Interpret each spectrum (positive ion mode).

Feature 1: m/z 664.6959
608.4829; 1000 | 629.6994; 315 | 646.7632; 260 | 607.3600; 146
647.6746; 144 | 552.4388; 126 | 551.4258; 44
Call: Best ion formula, uncertain: C44H90NO2+. Much of the strong signal is not assigned to this ion. RT 68.4 min.

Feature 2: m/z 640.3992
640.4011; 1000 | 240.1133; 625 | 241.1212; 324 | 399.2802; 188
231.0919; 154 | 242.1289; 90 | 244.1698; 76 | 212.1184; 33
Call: [M+H]+ of C42H49N5O; a weak lead is CCCCCCCCCCCCc1ccc(Nc2ccc3ccccc3c2N=Nc2cc(C)c(N=Nc3ccccc3)cc2OC)cc1 or something close to it. Class: Naphthalenes. RT 68.6 min.
Annotated peaks: 212.1184 C13H14N3+ | 231.0919 C16H11N2+ | 240.1133 C14H14N3O+ | 241.1212 C14H15N3O+• | 242.1289 C14H16N3O+ | 244.1698 C16H22NO+ | 399.2802 C28H35N2+ | 640.4011 C42H50N5O+ (precursor)
Candidates for C42H49N5O [M+H]+, with the chance of each: 0.27 CCCCCCCCCCCCc1ccc(Nc2ccc3ccccc3c2N=Nc2cc(C)c(N=Nc3ccccc3)cc2OC)cc1 | 0.73 other

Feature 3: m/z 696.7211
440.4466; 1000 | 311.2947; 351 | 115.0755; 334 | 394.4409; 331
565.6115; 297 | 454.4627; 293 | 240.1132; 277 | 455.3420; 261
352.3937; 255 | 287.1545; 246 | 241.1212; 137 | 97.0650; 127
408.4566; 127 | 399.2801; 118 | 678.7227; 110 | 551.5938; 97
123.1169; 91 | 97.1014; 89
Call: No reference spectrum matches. Candidate ion formulas, none certain: C45H94NO3+, score 0.11. Low-mass fragments fit 123.1169 C9H15+, 97.1014 C7H13+. RT 67.5 min.

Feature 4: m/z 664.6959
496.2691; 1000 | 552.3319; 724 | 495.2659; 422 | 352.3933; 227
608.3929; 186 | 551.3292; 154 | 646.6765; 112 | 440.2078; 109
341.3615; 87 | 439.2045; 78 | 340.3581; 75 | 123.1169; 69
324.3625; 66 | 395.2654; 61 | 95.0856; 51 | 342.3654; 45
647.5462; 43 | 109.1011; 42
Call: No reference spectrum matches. Formula: undetermined. Low-mass fragments fit 123.1169 C9H15+, 95.0856 C7H11+. RT 68.4 min.

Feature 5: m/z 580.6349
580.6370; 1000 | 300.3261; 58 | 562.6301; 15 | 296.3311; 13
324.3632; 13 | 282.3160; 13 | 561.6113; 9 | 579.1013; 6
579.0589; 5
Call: C39H82NO+; most likely C39H81NO as [M+H]+. No structure assigned. Class: Organonitrogen compounds. RT 68.4 min.
Annotated peaks: 282.3160 C19H40N+ | 296.3311 C20H42N+ | 300.3261 C19H42NO+ | 324.3632 C22H46N+ | 562.6301 C39H80N+ (H2O lost) | 580.6370 C39H82NO+ (precursor)

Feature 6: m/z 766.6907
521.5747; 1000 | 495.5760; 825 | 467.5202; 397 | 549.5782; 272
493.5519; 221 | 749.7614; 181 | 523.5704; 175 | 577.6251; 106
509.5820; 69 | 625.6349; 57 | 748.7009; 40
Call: Ion formula C47H92NO6+; adduct and structure open. A better scan would help confirm this. RT 68.3 min.

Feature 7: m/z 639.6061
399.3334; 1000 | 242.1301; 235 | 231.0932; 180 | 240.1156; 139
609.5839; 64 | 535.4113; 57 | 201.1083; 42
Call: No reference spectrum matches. Candidate ion formulas, none certain: C39H79N2O4+, score 0.19. RT 67.6 min.

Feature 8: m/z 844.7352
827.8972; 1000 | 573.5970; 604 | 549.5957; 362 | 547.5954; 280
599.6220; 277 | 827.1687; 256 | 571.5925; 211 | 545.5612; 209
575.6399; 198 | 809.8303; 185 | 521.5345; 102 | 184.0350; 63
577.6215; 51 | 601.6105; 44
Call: Ion formula C53H98NO6+; adduct and structure open. A better scan would help confirm this. RT 68.8 min.

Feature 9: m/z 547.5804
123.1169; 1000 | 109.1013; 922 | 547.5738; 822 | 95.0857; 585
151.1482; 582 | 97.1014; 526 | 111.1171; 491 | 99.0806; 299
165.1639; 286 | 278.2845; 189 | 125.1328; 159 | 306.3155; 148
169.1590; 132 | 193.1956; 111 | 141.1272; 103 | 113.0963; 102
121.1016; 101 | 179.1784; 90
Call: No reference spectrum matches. Candidate ion formulas, none certain: C38H75O+, score 0.63. Top candidate: [M+H]+ of C38H74O. Under C38H75O+: fragment formulas: 193.1956 C14H25+, 179.1784 C13H23+, 169.1590 C11H21O+, 165.1639 C12H21+, 151.1482 C11H19+, 141.1272 C9H17O+, 125.1328 C9H17+, 123.1169 C9H15+, 121.1016 C9H13+, 113.0963 C7H13O+, 111.1171 C8H15+, 109.1013 C8H13+, 99.0806 C6H11O+, 97.1014 C7H13+, 95.0857 C7H11+. RT 67.1 min.

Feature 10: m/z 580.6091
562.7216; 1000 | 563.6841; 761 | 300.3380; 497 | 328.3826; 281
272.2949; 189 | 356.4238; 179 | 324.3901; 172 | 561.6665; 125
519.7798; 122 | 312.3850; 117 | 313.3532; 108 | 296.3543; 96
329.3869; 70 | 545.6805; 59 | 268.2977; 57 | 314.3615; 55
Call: Reads as inorganic or metal-containing ion. A better scan would help confirm this. RT 67.1 min.

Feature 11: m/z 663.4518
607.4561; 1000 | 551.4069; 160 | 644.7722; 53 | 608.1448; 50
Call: Ion formula C42H64O4P+; adduct and structure open. A better scan would help confirm this. Much of the strong signal is not assigned to this ion. RT 67.4 min.

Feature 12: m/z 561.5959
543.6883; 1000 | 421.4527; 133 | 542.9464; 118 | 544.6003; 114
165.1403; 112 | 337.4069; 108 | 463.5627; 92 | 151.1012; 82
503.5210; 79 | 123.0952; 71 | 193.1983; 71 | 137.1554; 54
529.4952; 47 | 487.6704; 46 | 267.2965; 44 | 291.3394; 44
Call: Best ion formula, uncertain: C39H77O+. This ion alone may not settle the call. RT 67.2 min.

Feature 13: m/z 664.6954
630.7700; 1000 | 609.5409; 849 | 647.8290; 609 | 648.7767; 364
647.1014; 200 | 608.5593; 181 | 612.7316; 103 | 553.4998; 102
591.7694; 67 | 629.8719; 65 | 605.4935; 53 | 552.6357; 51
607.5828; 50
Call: Best ion formula, uncertain: C44H90NO2+. A better scan would help confirm this. Much of the strong signal is not assigned to this ion. RT 68.1 min.

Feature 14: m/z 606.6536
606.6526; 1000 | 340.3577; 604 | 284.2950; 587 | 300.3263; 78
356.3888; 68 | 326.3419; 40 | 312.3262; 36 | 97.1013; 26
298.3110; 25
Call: Best ion formula, uncertain: C41H84NO+. RT 68.5 min.
Annotated peaks: 97.1013 C7H13+ | 284.2950 C18H38NO+ | 298.3110 C19H40NO+ | 300.3263 C19H42NO+ | 312.3262 C20H42NO+ | 326.3419 C21H44NO+ | 340.3577 C22H46NO+ | 356.3888 C23H50NO+ | 606.6526 C41H84NO+ (precursor)
Candidates for C41H83NO [M+H]+, with the chance of each: 0.07 CCCCCCCCCCCCCCCCCCCCCC(=O)NCCCCCCCCCCCCCCCCCCC (in silico) | 0.05 CCCCCCCCCCCCCCCCCCCCCCCNC(=O)CCCCCCCCCCCCCCCCC (in silico) | 0.88 other

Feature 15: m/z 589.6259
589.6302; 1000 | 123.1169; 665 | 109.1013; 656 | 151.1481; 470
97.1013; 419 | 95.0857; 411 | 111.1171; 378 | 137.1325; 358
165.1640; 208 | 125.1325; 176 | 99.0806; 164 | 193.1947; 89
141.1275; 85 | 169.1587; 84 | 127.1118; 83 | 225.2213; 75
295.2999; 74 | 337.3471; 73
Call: Best ion formula, uncertain: C41H81O+. RT 68.6 min.
Annotated peaks: 95.0857 C7H11+ | 97.1013 C7H13+ | 99.0806 C6H11O+ | 109.1013 C8H13+ | 111.1171 C8H15+ | 123.1169 C9H15+ | 125.1325 C9H17+ | 127.1118 C8H15O+ | 137.1325 C10H17+ | 141.1275 C9H17O+ | 151.1481 C11H19+ | 165.1640 C12H21+ | 169.1587 C11H21O+ | 193.1947 C14H25+ | 225.2213 C15H29O+ | 295.2999 C20H39O+ | 337.3471 C23H45O+ | 589.6302 C41H81O+ (precursor)

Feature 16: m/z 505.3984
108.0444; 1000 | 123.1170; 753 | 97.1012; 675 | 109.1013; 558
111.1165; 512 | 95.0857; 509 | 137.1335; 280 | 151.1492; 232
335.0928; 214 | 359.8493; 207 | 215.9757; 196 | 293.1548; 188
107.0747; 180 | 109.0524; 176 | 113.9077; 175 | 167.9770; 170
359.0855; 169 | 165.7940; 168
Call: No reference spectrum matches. Candidate ion formulas, none certain: C30H53N2O4+, score 0.10. Low-mass fragments fit 151.1492 C11H19+, 137.1335 C10H17+, 123.1170 C9H15+, 111.1165 C8H15+, 109.1013 C8H13+, 97.1012 C7H13+, 95.0857 C7H11+. RT 67.5 min.

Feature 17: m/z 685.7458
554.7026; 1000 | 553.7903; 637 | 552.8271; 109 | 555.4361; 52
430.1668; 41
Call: Reads as inorganic or metal-containing ion. A better scan would help confirm this. RT 67.8 min.

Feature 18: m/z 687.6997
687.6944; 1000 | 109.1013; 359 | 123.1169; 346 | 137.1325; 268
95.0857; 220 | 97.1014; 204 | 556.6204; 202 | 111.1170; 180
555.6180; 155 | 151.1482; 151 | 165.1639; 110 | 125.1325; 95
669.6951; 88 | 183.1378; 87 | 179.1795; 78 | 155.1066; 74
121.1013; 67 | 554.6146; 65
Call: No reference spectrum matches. Candidate ion formulas, none certain: C47H91O2+, score 0.41. Low-mass fragments fit 165.1639 C12H21+, 151.1482 C11H19+, 137.1325 C10H17+, 125.1325 C9H17+, 123.1169 C9H15+, 121.1013 C9H13+, 111.1170 C8H15+, 109.1013 C8H13+, 97.1014 C7H13+, 95.0857 C7H11+. RT 68.3 min.

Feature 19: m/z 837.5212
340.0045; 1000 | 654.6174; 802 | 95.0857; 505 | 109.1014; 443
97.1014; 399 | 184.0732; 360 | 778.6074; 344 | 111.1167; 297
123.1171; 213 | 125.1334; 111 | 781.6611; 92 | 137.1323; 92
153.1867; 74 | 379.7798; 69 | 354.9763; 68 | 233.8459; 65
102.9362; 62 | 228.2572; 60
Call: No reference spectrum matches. Formula: undetermined. Low-mass fragments fit 137.1323 C10H17+, 125.1334 C9H17+, 123.1171 C9H15+, 111.1167 C8H15+, 109.1014 C8H13+, 97.1014 C7H13+, 95.0857 C7H11+. RT 68.2 min.

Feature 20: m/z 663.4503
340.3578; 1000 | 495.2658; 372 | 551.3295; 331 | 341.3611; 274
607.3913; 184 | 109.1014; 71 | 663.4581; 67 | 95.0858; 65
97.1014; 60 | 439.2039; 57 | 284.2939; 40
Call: Best ion formula, uncertain: C42H64O4P+. RT 68.6 min.

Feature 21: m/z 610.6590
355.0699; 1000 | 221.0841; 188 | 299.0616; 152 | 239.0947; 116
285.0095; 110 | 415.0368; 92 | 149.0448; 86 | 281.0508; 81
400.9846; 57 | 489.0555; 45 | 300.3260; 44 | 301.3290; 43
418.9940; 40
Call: Reads as siloxane background ion. RT 67.8 min.

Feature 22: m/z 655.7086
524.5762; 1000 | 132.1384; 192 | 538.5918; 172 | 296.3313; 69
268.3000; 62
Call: Reads as inorganic or metal-containing ion. RT 67.3 min.

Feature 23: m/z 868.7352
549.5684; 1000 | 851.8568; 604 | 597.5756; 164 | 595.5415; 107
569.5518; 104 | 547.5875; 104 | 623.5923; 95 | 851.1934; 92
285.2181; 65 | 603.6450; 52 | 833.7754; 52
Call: Best ion formula, uncertain: C55H98NO6+. A better scan would help confirm this. RT 68.5 min.

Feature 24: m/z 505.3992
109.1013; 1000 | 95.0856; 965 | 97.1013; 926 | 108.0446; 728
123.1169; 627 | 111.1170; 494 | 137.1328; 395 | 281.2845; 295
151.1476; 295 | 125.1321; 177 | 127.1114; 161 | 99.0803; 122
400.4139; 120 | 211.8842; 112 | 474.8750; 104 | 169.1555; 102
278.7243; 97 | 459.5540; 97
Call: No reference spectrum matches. Candidate ion formulas, none certain: C30H53N2O4+, score 0.22. Low-mass fragments fit 137.1328 C10H17+, 125.1321 C9H17+, 123.1169 C9H15+, 111.1170 C8H15+, 109.1013 C8H13+, 97.1013 C7H13+, 95.0856 C7H11+. RT 68.6 min.

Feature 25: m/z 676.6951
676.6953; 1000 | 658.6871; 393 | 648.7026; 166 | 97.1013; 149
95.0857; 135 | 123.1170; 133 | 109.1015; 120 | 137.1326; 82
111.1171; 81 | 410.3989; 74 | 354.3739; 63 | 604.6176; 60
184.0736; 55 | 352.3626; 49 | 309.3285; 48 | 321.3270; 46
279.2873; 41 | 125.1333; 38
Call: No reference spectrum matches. Formula: undetermined. Mass differences fit H2O to 658.6871, CO to 648.7026. Low-mass fragments fit 137.1326 C10H17+, 125.1333 C9H17+, 123.1170 C9H15+, 111.1171 C8H15+, 109.1015 C8H13+, 97.1013 C7H13+, 95.0857 C7H11+. RT 67.5 min.

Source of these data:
Source: Homo sapiens
Mass spectrometer: LTQ Orbitrap Velos
Study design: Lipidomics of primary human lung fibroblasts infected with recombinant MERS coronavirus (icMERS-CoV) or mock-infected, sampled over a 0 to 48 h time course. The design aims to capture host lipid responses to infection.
Run details: method: lipidomics LC-MS/MS, HSST3 column, positive mode; material: primary lung fibroblasts; treatment: mock infection (control); time: 0 h
Dataset: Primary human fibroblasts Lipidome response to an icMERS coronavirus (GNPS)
